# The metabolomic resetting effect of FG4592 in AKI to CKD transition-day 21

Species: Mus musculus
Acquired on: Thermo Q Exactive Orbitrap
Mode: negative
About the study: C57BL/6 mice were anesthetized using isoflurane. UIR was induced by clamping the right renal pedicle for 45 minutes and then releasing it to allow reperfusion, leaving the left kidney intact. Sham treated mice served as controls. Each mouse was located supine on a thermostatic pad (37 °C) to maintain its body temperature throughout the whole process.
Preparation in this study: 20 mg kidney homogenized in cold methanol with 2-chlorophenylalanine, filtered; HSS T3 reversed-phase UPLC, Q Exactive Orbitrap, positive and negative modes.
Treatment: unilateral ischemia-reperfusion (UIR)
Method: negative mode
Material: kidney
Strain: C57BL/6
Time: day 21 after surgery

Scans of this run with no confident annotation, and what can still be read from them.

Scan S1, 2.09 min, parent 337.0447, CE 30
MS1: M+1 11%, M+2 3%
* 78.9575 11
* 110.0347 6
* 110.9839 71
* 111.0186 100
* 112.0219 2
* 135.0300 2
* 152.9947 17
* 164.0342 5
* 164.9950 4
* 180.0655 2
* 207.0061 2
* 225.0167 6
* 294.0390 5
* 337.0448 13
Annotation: Tentatively COP(=O)(O)OCC1OC(n2ccc(=O)[nH]c2=O)C(O)C1O (C10H15N2O9P, [M-H]-). Likely class: Pyrimidine nucleotides.
Possible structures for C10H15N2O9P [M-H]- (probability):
COP(=O)(O)OCC1OC(n2ccc(=O)[nH]c2=O)C(O)C1O, p=67%
none of these, p=33%
Fragment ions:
337.0448 = C10H14N2O9P- (precursor)
294.0390 = C9H13NO8P- loss of HNCO
225.0167 = C6H10O7P- loss of C4H4N2O2
164.0342 = C8H6NO3- loss of C2H8NO6P
152.9947 = C3H6O5P- loss of C7H8N2O4
111.0186 = C4H3N2O2-
110.9839 = CH4O4P-
78.9575 = O3P-

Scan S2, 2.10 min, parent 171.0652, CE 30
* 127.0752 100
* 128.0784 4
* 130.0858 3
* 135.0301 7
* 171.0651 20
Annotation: C8H11O4-; most likely C8H12O4 as [M-H]-. No structure assigned.
Possible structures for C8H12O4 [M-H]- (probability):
1,2-Cyclohexanedicarboxylic acid, O=C(O)C1CCCCC1C(=O)O, p=11%
none of these, p=89%
Fragment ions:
171.0651 = C8H11O4- (precursor)
127.0752 = C7H11O2- loss of CO2

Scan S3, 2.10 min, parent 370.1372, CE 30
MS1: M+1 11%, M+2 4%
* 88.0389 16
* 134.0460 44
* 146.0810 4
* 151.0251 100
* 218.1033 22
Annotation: By mass alone: 88.0389 C3H6NO2-.

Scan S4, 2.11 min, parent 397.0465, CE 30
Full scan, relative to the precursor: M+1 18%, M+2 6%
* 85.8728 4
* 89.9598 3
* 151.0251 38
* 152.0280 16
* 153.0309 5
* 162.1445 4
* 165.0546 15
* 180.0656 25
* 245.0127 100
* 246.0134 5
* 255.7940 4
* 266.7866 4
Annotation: Ranked ion formulas (unconfirmed): C10H13N4O13- 0.27; C14H13N4O8S- 0.12.

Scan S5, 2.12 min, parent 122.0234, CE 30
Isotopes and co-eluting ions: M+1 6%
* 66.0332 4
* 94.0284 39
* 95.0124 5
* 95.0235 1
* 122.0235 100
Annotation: C6H4NO2-; most likely C6H5NO2 as [M-H]-. No structure assigned.
Fragment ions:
122.0235 = C6H4NO2- (precursor)
95.0124 = C5H3O2- loss of HCN
94.0284 = C5H4NO- loss of CO
66.0332 = C4H4N- loss of C2O2

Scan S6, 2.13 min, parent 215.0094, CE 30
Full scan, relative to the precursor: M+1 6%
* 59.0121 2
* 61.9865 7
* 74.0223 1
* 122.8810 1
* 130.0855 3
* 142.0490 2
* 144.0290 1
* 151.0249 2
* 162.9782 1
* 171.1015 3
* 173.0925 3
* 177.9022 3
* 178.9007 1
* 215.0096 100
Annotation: By mass alone: 74.0223 C2H4NO2-, 59.0121 C2H3O2-.

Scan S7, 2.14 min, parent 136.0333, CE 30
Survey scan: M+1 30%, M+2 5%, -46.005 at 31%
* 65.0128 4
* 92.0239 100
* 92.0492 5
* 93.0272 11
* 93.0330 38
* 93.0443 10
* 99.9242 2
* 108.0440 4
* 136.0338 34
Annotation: The ion is C5H3N4O-. Likely class: Imidazopyrimidines. What was isolated is the M+1 isotope of that ion.

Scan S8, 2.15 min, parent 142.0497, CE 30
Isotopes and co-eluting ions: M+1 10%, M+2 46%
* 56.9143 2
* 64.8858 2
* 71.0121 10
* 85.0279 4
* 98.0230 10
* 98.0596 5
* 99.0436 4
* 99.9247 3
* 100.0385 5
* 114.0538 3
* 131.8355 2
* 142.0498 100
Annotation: C6H8NO3-; most likely C6H9NO3 as [M-H]-. No structure assigned. A better scan would help confirm this.
Fragment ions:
142.0498 = C6H8NO3- (precursor)
114.0538 = C5H8NO2- loss of CO
100.0385 = C4H6NO2- loss of C2H2O
99.0436 = C5H7O2- loss of HNCO
98.0596 = C5H8NO- loss of CO2
98.0230 = C4H4NO2- loss of C2H4O
85.0279 = C4H5O2- loss of C2H3NO
71.0121 = C3H3O2- loss of C3H5NO

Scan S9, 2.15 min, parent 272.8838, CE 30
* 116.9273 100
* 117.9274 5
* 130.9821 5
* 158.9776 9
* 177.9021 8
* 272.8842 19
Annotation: Likely inorganic or metal-containing ion.

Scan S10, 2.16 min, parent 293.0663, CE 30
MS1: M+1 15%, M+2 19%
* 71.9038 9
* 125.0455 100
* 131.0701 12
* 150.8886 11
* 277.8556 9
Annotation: Ranked ion formulas (unconfirmed): C14H13O7- 0.56. The first would be C14H14O7 as [M-H]-.

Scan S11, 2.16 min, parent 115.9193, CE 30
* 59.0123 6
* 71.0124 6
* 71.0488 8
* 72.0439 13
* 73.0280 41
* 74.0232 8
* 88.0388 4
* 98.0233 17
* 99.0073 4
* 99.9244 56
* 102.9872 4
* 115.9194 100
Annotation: No confident match or formula. The spectrum may be mixed.

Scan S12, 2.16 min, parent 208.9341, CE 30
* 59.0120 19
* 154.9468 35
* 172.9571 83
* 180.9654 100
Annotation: Likely inorganic or metal-containing ion.

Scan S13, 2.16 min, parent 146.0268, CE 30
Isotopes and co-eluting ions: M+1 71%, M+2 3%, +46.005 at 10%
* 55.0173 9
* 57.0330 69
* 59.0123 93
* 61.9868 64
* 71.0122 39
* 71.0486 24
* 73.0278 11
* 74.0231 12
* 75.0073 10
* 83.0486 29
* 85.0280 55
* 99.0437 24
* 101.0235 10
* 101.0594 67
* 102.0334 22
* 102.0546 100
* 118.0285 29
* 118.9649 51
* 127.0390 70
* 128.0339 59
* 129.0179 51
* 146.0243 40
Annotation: By mass alone: 74.0231 C2H4NO2-, 73.0278 C3H5O2-, 71.0122 C3H3O2-, 59.0123 C2H3O2-, 57.0330 C3H5O-, 55.0173 C3H3O-.

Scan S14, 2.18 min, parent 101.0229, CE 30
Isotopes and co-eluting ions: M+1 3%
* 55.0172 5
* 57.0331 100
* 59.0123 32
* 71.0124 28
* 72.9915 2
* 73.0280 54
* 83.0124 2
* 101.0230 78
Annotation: The ion is C4H5O3-. A better scan would help confirm this.
Fragment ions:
101.0230 = C4H5O3- (precursor)
73.0280 = C3H5O2- loss of CO
71.0124 = C3H3O2- loss of CH2O
59.0123 = C2H3O2- loss of C2H2O
57.0331 = C3H5O- loss of CO2
55.0172 = C3H3O- loss of CH2O2

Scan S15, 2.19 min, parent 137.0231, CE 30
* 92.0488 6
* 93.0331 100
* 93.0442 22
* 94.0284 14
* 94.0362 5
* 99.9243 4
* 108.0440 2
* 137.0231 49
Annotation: Ranked ion formulas (unconfirmed): C7H5O3- 0.74. The first would be C7H6O3 as [M-H]-. Losses from the precursor: CO2 to 93.0331. The spectrum may be mixed.

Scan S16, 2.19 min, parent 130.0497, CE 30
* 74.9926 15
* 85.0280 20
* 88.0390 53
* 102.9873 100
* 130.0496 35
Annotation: Tentative composition C5H8NO3-. The spectrum may be mixed.

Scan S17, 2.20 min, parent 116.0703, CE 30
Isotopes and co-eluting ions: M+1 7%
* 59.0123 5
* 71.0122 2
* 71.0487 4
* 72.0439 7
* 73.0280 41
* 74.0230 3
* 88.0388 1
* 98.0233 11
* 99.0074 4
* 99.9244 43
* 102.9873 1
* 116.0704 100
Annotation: C5H10NO2-; most likely C5H11NO2 as [M-H]-. No structure assigned.

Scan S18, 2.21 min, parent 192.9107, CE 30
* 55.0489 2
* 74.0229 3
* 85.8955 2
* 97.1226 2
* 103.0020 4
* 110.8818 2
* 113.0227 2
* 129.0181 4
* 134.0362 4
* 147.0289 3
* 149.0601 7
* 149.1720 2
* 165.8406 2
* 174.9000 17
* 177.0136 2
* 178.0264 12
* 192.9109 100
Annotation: Losses from the precursor: H2O to 174.9000. The spectrum may be mixed.

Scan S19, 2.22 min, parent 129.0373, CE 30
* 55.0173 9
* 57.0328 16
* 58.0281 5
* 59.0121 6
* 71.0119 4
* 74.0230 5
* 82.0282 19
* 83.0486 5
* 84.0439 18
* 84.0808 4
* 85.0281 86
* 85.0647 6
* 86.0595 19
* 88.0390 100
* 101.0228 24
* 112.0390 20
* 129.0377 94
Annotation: C5H6NO3-; most likely C5H7NO3 as [M-H]-. No structure assigned. What was isolated is the M+1 isotope of that ion. The spectrum may be mixed.

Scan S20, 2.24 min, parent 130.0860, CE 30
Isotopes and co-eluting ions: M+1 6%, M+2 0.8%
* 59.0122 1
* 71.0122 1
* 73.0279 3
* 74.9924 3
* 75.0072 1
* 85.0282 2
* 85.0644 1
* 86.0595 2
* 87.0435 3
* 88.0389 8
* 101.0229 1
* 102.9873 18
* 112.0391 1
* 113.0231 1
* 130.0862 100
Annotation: C6H12NO2-; most likely C6H13NO2 as [M-H]-. No structure assigned.

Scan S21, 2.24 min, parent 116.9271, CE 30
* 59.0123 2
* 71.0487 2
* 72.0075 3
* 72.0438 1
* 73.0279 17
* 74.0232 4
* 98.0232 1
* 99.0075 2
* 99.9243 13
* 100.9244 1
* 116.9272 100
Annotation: No confident match or formula.

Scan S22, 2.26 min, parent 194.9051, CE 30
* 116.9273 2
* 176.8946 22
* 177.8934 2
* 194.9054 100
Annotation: Likely inorganic or metal-containing ion.
